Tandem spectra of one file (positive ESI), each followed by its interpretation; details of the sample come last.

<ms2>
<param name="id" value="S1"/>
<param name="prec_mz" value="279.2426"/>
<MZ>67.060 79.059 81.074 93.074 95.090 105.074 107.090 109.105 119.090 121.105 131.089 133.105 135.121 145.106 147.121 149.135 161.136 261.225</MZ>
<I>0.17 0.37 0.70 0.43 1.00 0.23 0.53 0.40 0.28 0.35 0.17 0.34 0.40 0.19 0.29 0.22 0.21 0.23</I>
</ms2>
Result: Unknown. Eluted at 5.7 min.

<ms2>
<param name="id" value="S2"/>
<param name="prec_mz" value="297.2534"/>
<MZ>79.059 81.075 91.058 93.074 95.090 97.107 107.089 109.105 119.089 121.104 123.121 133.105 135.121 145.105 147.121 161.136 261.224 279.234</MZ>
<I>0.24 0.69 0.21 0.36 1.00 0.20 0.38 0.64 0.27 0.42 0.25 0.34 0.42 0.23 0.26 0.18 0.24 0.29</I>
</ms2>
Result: Not annotated. Eluted at 5.7 min.

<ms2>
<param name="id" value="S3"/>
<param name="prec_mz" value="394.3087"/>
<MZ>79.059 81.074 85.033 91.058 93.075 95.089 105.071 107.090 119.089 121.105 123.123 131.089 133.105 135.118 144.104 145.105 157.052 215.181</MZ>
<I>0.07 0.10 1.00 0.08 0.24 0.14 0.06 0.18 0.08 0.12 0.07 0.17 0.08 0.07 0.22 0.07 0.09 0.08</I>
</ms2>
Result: No annotation. Eluted at 6.0 min.

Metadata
Organism: Mus musculus
MS platform: impact
Material: feces
Method: LC-MS C18 positive ESI, maXis Impact
Health: Chagas disease (infected)
Time: day 28 post-infection
Treatment: Trypanosoma cruzi infection (CL+Luc)
Infection phase: post
Latitude and longitude as deposited: 32.84 N, 117.26 W
Extract: 50% methanol
MassIVE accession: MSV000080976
